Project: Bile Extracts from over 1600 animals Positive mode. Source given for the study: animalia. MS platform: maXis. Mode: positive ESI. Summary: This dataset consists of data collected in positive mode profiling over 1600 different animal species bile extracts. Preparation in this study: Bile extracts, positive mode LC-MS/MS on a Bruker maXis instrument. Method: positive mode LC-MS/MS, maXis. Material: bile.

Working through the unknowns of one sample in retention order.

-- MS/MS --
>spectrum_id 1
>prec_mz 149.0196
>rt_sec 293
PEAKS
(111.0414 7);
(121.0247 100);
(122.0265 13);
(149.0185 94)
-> Losses from the precursor: CO to 121.0247. Tentative formulas, best first: C3H5N2O5+ (55% of fragment height). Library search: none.

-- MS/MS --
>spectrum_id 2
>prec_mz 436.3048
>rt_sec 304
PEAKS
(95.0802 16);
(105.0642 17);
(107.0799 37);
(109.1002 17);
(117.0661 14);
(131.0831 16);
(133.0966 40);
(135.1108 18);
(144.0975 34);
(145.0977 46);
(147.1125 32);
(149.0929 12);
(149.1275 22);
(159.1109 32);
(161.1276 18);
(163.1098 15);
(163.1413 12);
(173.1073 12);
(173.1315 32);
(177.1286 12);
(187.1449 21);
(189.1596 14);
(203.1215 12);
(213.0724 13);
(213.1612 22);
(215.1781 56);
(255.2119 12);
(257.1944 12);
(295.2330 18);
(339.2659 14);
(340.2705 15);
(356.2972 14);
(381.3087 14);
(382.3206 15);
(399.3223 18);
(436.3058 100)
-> Tentative composition C25H42NO5+. This ion alone may not settle the call. Much of the strong signal is not assigned to this ion.

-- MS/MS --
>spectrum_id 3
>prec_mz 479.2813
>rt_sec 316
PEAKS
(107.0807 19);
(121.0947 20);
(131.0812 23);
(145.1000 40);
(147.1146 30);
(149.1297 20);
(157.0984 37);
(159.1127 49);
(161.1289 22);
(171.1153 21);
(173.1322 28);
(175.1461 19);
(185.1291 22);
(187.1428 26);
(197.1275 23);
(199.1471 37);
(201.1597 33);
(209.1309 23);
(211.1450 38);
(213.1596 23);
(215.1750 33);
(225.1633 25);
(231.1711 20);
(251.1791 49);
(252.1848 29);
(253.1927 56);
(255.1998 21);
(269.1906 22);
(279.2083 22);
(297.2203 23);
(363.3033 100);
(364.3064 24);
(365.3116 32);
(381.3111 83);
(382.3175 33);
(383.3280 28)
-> Tentative composition C27H43O5S+. Much of the strong signal is not assigned to this ion.

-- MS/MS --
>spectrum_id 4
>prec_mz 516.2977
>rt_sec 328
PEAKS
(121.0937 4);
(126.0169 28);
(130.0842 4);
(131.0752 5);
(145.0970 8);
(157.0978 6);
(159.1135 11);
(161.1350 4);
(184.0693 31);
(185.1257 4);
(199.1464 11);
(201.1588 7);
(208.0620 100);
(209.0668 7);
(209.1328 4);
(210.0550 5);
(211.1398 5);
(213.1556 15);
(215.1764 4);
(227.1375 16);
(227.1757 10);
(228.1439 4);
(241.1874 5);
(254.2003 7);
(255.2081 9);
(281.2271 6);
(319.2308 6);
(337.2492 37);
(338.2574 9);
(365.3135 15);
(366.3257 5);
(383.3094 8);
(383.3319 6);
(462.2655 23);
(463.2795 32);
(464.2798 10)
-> Losses from the precursor: 3 H2O to 462.2655. Likely Taurocholic acid, CC(CCC(=O)NCCS(=O)(=O)O)C1CCC2C3C(O)CC4CC(O)CCC4(C)C3CC(O)C12C or a close isomer (C26H45NO7S, [M+H]+). Likely class: Steroids and steroid derivatives. (p = 0.72)

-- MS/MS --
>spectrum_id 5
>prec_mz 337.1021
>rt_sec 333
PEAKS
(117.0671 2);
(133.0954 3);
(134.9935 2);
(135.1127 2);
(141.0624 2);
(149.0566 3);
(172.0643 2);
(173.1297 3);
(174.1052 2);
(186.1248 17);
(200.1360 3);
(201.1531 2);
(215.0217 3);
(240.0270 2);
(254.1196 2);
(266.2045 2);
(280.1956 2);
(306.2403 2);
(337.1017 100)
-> The ion is C18H18NaO5+. This scan alone may not settle the call.

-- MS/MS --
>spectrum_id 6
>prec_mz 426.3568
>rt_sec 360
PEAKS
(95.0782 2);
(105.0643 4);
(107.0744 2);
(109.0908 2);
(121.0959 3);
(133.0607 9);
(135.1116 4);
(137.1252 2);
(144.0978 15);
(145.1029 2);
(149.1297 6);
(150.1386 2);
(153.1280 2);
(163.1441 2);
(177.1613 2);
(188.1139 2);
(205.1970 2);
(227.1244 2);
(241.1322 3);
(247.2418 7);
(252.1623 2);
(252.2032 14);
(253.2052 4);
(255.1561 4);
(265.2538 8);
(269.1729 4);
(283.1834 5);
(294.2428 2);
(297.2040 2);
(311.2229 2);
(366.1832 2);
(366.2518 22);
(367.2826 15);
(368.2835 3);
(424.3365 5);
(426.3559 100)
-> Losses from the precursor: C3H9N to 367.2826. The ion is C25H48NO4+.

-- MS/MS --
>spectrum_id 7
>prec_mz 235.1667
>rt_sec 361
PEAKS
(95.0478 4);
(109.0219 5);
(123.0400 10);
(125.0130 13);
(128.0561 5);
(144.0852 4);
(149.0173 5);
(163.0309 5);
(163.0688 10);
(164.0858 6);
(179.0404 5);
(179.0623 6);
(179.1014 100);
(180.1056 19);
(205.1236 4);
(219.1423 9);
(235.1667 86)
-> The ion is C15H23O2+. This scan alone may not settle the call. Much of the strong signal is not assigned to this ion.

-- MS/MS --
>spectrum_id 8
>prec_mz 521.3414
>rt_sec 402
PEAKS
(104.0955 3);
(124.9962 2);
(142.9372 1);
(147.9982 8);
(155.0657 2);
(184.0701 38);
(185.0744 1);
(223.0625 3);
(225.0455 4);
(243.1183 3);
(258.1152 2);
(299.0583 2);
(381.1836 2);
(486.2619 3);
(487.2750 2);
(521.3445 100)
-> Tentative composition C26H51NO7P+. What was isolated is the M+1 isotope of that ion.

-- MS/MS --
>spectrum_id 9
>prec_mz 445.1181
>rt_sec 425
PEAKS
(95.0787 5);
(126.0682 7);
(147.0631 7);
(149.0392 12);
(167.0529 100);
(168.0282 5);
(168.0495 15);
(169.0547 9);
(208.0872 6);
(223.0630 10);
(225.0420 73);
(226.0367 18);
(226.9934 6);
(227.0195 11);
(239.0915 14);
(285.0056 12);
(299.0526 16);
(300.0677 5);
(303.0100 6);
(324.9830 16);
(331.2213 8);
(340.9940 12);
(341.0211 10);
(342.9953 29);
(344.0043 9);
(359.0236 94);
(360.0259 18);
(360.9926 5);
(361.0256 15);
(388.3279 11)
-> Reads as siloxane background ion. (p = 0.95)

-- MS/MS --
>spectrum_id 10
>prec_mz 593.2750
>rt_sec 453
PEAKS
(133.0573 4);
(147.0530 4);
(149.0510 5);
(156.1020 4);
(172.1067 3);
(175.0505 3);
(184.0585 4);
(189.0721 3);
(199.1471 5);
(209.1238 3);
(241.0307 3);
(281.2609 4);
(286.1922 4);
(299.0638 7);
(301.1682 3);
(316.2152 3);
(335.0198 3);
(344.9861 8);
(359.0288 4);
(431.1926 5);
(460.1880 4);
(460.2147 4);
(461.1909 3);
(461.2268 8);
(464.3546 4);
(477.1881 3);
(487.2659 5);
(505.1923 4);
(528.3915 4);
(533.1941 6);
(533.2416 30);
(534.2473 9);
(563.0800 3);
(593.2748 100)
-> Tentative composition C35H37N4O5+. This ion alone may not settle the call. (p = 0.58)

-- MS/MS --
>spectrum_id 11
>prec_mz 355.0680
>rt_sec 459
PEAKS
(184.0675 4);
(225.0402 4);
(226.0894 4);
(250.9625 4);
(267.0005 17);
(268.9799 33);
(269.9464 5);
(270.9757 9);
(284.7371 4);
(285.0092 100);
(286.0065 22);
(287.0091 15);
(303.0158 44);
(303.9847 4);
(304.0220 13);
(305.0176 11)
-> Reads as siloxane background ion. (p = 0.95)

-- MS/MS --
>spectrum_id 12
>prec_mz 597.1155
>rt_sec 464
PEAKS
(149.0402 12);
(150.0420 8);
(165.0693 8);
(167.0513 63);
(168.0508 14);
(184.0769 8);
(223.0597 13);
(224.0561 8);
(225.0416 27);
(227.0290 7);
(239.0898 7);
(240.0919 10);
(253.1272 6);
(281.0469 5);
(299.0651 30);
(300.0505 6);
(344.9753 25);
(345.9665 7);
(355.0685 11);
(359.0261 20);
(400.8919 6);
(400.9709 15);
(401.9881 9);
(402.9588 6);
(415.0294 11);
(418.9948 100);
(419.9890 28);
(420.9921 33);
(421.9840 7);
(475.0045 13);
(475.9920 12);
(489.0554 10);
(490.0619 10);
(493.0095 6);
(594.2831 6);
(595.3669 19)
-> Reads as siloxane background ion. This scan alone may not settle the call. (p = 0.93)

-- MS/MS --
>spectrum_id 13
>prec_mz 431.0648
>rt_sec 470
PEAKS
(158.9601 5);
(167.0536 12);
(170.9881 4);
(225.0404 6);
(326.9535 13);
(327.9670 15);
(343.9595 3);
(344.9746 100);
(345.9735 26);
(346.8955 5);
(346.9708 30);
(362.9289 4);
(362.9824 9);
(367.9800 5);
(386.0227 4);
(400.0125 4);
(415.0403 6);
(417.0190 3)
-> Reads as inorganic or metal-containing ion. (p = 0.80)

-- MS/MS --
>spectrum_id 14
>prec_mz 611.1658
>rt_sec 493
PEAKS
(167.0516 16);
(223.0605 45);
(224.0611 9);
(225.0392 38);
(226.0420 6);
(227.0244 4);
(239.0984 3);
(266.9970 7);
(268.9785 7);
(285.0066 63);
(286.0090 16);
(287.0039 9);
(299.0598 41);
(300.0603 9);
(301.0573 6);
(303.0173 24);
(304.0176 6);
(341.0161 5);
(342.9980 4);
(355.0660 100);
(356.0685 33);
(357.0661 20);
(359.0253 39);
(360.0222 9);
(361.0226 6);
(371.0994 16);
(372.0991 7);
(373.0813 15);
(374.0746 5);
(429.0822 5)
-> Reads as siloxane background ion. (p = 0.95)

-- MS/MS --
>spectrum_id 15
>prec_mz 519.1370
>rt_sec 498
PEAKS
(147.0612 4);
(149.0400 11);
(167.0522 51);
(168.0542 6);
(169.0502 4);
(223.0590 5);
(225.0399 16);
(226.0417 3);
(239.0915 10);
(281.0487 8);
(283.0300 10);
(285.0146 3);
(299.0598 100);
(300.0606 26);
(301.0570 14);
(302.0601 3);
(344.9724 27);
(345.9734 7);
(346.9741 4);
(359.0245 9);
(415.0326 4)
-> Reads as siloxane background ion. (p = 0.95)

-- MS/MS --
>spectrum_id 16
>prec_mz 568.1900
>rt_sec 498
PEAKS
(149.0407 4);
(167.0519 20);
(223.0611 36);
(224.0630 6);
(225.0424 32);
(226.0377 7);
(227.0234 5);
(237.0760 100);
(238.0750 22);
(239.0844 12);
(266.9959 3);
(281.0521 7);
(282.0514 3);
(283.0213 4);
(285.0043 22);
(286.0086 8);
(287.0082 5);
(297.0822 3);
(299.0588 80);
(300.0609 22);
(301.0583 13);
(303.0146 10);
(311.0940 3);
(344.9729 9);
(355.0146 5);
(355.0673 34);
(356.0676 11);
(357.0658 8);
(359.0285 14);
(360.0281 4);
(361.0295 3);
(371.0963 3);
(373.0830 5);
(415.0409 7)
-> Reads as siloxane background ion. (p = 0.95)
